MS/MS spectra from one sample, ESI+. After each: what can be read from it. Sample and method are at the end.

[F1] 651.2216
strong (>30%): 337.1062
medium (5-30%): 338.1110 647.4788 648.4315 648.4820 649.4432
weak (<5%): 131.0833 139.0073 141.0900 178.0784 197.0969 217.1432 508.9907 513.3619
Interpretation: Best ion formula, uncertain: C36H36NaO10+. RT 389 s.
Assigned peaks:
- 141.0900 C8H13O2+

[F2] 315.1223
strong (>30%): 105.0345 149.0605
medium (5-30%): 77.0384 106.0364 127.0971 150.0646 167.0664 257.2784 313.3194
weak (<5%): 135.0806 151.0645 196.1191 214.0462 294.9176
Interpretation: [M+H]+ of C18H18O5, probably Diethylene glycol dibenzoate, O=C(OCCOCCOC(=O)c1ccccc1)c1ccccc1. A better scan would help confirm this. RT 391 s.
Structure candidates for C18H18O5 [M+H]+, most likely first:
- 0.87 Diethylene glycol dibenzoate, O=C(OCCOCCOC(=O)c1ccccc1)c1ccccc1
- 0.13 something else
Assigned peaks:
- 77.0384 C6H5+ phenyl
- 105.0345 C7H5O+ benzoyl
- 135.0806 C9H11O+ (loss of C9H8O4)
- 149.0605 C9H9O2+ (loss of C9H10O3)

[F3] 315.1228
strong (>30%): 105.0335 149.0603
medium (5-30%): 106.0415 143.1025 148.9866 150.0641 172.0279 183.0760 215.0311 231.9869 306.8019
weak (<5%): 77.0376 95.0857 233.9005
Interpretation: [M+H]+ of C18H18O5, probably Diethylene glycol dibenzoate, O=C(OCCOCCOC(=O)c1ccccc1)c1ccccc1. A better scan would help confirm this. RT 392 s.
Structure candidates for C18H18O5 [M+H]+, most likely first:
- 0.87 Diethylene glycol dibenzoate, O=C(OCCOCCOC(=O)c1ccccc1)c1ccccc1
- 0.13 something else
Assigned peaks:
- 77.0376 C6H5+ phenyl
- 95.0857 C7H11+
- 105.0335 C7H5O+ benzoyl
- 149.0603 C9H9O2+ (loss of C9H10O3)

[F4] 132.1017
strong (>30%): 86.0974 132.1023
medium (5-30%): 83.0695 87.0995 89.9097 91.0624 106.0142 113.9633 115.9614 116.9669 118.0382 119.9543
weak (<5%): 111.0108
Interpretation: C6H14NO2+; most likely C6H13NO2 as [M+H]+. No structure assigned. Likely class: Carboxylic acids and derivatives. A better scan would help confirm this. RT 393 s.
Structure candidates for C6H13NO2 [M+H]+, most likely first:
- 0.47 Leucine, CC(C)CC(N)C(=O)O
- 0.06 Isoleucine, CCC(C)C(N)C(=O)O
- 0.47 something else
Assigned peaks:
- 86.0974 C5H12N+ (loss of CH2O2)
- 132.1023 C6H14NO2+ (precursor)

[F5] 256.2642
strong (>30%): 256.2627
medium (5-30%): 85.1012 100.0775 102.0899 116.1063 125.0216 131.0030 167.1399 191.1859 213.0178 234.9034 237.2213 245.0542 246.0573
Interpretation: Best ion formula, uncertain: C16H34NO+. RT 394 s.

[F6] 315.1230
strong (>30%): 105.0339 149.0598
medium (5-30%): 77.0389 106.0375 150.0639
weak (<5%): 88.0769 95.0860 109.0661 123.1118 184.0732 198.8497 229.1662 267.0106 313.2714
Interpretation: [M+H]+ of C18H18O5; best candidate, uncertain: Diethylene glycol dibenzoate, O=C(OCCOCCOC(=O)c1ccccc1)c1ccccc1. A better scan would help confirm this. RT 394 s.
Structure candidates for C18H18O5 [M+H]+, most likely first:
- 0.57 Diethylene glycol dibenzoate, O=C(OCCOCCOC(=O)c1ccccc1)c1ccccc1
- 0.43 something else
Assigned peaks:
- 77.0389 C6H5+
- 95.0860 C7H11+
- 105.0339 C7H5O+
- 149.0598 C9H9O2+ (loss of C9H10O3)

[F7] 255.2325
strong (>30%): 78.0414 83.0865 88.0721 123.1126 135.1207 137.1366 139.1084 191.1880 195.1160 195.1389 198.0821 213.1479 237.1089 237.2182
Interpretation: Ion formula C16H31O2+; adduct and structure open. Much of the strong signal is not assigned to this ion. RT 395 s.

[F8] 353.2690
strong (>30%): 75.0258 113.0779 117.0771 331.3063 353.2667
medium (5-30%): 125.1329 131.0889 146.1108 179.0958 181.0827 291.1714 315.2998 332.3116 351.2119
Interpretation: Best ion formula, uncertain: C19H38NaO4+. This ion alone may not settle the call. Much of the strong signal is not assigned to this ion. RT 399 s.

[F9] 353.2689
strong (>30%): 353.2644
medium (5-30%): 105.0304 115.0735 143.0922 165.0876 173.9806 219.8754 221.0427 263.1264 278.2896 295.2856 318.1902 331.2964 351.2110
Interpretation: Best ion formula, uncertain: C19H38NaO4+. This ion alone may not settle the call. Much of the strong signal is not assigned to this ion. RT 401 s.

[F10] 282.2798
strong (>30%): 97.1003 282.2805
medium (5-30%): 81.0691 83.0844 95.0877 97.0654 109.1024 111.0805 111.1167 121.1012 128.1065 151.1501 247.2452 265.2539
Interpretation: Probably FA 18:1 amide, C18H35NO, as [M+H]+. RT 402 s.
Assigned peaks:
- 81.0691 C6H9+
- 83.0844 C6H11+ (loss of C12H25NO)
- 97.0654 C6H9O+ (loss of C12H27N)
- 97.1003 C7H13+ (loss of C11H23NO)
- 109.1024 C8H13+ (loss of C10H23NO)
- 111.0805 C7H11O+ (loss of C11H25N)
- 111.1167 C8H15+ (loss of C10H21NO)
- 121.1012 C9H13+ (loss of C9H23NO)
- 128.1065 C7H14NO+ (loss of C11H22)
- 265.2539 C18H33O+ (loss of NH3)
- 282.2805 C18H36NO+ (precursor)

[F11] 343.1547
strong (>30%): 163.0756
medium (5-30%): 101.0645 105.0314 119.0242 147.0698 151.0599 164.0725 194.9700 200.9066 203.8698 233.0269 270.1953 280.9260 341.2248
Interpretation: [M+H]+ of C20H22O5; a weak lead is Di(propylene glycol) dibenzoate, CC(COCC(C)OC(=O)c1ccccc1)OC(=O)c1ccccc1 or something close to it. Much of the strong signal is not assigned to this ion. RT 402 s.

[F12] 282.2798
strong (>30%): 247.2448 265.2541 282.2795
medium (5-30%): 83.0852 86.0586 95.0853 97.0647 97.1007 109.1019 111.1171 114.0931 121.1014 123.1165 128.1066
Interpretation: C18H36NO+; most likely C18H35NO as [M+H]+. No structure assigned. Likely class: Fatty Acyls. RT 402 s.
Assigned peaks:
- 83.0852 C6H11+ (loss of C12H25NO)
- 95.0853 C7H11+ (loss of C11H25NO)
- 97.0647 C6H9O+ (loss of C12H27N)
- 97.1007 C7H13+ (loss of C11H23NO)
- 109.1019 C8H13+ (loss of C10H23NO)
- 111.1171 C8H15+ (loss of C10H21NO)
- 121.1014 C9H13+ (loss of C9H23NO)
- 123.1165 C9H15+ (loss of C9H21NO)
- 128.1066 C7H14NO+ (loss of C11H22)
- 265.2541 C18H33O+ (loss of NH3)
- 282.2795 C18H36NO+ (precursor)

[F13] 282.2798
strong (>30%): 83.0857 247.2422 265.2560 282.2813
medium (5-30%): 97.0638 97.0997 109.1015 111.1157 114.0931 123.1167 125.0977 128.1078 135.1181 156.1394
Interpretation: Ion formula C18H36NO+; adduct and structure open. RT 403 s.

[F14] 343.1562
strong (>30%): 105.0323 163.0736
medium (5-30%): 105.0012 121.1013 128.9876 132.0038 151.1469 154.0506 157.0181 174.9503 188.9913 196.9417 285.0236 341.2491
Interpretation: Best ion formula, uncertain: C20H23O5+. Much of the strong signal is not assigned to this ion. RT 405 s.

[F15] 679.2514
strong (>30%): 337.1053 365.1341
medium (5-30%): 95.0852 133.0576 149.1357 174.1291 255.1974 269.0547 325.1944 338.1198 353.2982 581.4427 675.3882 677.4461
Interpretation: Fragments with one fitting formula: 95.0852 C7H11+. RT 415 s.

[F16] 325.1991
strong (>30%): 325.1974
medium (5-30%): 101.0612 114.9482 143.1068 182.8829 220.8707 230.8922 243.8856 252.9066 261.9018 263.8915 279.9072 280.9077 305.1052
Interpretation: Best ion formula, uncertain: C16H30NaO5+. A better scan would help confirm this. Much of the strong signal is not assigned to this ion. RT 416 s.

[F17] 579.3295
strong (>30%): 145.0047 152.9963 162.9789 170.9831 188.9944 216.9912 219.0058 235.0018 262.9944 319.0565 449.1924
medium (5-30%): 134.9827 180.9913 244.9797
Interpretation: C28H52O10P+; most likely C28H51O10P as [M+H]+. No structure assigned. A better scan would help confirm this. RT 418 s.
Structure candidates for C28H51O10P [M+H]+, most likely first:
- 0.13 CCCCOC(=O)CC(C(=O)OCCCC)P(=O)(OCCCC)C(CC(=O)OCCCC)C(=O)OCCCC (in silico)
- 0.87 something else
Assigned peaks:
- 145.0047 C5H6O3P+
- 162.9789 C4H4O5P+
- 170.9831 C6H4O4P+
- 188.9944 C6H6O5P+
- 216.9912 C7H6O6P+
- 219.0058 C7H8O6P+
- 262.9944 C8H8O8P+
- 449.1924 C20H34O9P+ (loss of C8H18O)

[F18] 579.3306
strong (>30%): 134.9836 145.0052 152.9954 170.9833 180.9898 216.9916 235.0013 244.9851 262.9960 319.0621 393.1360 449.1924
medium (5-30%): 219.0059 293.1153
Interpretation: Best ion formula, uncertain: C28H52O10P+. RT 419 s.
Assigned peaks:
- 134.9836 C3H4O4P+
- 145.0052 C5H6O3P+
- 152.9954 C3H6O5P+
- 170.9833 C6H4O4P+
- 180.9898 C4H6O6P+
- 219.0059 C7H8O6P+
- 244.9851 C8H6O7P+
- 449.1924 C20H34O9P+ (loss of C8H18O)

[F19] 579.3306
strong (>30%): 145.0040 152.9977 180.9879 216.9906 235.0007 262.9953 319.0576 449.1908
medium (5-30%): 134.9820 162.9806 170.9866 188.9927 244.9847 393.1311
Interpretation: Best ion formula, uncertain: C28H52O10P+. RT 420 s.
Assigned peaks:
- 145.0040 C5H6O3P+
- 216.9906 C7H6O6P+
- 235.0007 C7H8O7P+
- 244.9847 C8H6O7P+
- 262.9953 C8H8O8P+
- 393.1311 C16H26O9P+ (loss of C12H26O)
- 449.1908 C20H34O9P+ (loss of C8H18O)

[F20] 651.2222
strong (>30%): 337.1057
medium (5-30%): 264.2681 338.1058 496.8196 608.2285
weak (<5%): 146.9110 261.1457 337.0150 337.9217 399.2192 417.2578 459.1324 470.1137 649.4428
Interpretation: Ion formula C36H36NaO10+; adduct and structure open. A better scan would help confirm this. RT 421 s.
Assigned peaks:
- 261.1457 C14H22NaO3+
- 399.2192 C24H31O5+

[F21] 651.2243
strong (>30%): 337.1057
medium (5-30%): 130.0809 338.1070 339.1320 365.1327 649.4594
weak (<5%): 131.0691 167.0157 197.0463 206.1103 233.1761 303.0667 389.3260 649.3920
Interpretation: Ion formula C36H36NaO10+; adduct and structure open. A better scan would help confirm this. RT 421 s.
Assigned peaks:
- 131.0691 C6H11O3+
- 233.1761 C12H25O4+

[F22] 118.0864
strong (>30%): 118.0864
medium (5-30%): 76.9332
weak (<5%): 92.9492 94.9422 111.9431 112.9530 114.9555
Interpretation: Best ion formula, uncertain: C5H12NO2+. A better scan would help confirm this. RT 421 s.

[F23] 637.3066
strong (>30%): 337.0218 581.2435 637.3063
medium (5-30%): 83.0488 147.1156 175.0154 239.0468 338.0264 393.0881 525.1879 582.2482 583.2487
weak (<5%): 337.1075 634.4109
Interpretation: Best ion formula, uncertain: C33H51O8P2+. RT 422 s.
Assigned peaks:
- 83.0488 C5H7O+
- 175.0154 C6H8O4P+
- 239.0468 C11H12O4P+
- 337.1075 C20H17O5+
- 393.0881 C15H23O8P2+
- 581.2435 C29H43O8P2+ (loss of C4H8)
- 637.3063 C33H51O8P2+ (precursor)

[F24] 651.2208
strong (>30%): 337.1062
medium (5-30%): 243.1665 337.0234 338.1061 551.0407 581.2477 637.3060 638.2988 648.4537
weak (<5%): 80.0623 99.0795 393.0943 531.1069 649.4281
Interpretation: Best ion formula, uncertain: C36H36NaO10+. RT 423 s.
Assigned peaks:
- 99.0795 C6H11O+

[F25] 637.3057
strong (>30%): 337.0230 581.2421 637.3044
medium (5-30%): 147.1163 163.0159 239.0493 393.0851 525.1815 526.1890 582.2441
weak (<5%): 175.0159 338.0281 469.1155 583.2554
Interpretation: Best ion formula, uncertain: C33H51O8P2+. RT 425 s.
Assigned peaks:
- 147.1163 C11H15+
- 163.0159 C5H8O4P+
- 175.0159 C6H8O4P+
- 337.0230 C11H15O8P2+
- 393.0851 C15H23O8P2+
- 469.1155 C21H27O8P2+ (loss of C12H24)
- 525.1815 C25H35O8P2+ (loss of C8H16)
- 581.2421 C29H43O8P2+ (loss of C4H8)
- 583.2554 C29H45O8P2+ (loss of C4H6)
- 637.3044 C33H51O8P2+ (precursor)

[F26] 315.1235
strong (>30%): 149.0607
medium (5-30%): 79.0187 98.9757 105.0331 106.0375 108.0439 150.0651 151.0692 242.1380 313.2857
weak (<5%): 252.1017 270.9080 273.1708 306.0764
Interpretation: [M+H]+ of C18H18O5; best candidate, uncertain: Diethylene glycol dibenzoate, O=C(OCCOCCOC(=O)c1ccccc1)c1ccccc1. Likely class: Benzene and substituted derivatives. A better scan would help confirm this. RT 426 s.
Structure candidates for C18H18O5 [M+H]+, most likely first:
- 0.68 Diethylene glycol dibenzoate, O=C(OCCOCCOC(=O)c1ccccc1)c1ccccc1
- 0.32 something else
Assigned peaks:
- 79.0187 C5H3O+
- 105.0331 C7H5O+
- 149.0607 C9H9O2+ (loss of C9H10O3)

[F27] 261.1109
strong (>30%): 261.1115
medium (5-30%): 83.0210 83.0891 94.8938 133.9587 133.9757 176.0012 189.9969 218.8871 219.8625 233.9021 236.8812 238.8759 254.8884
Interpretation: Best ion formula, uncertain: C13H18NaO4+. A better scan would help confirm this. RT 427 s.

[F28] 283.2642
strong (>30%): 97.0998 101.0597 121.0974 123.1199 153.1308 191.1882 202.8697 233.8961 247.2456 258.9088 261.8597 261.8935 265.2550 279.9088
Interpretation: Ion formula C18H35O2+; adduct and structure open. Much of the strong signal is not assigned to this ion. RT 438 s.

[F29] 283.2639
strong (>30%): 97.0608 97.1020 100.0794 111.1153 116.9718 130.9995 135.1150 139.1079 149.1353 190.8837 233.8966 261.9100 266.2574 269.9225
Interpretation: Best ion formula, uncertain: C18H35O2+. Much of the strong signal is not assigned to this ion. RT 440 s.

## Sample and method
Sample origin: Homo sapiens
Acquired on: maXis
Preparation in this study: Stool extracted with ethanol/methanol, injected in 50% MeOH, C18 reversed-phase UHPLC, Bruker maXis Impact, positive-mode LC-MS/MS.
Sample: extract: ethanol extraction; recent antibiotic use: <1 week; material: stool
Study: CMI - UVA Fecal Metabolomics 10.11.2018
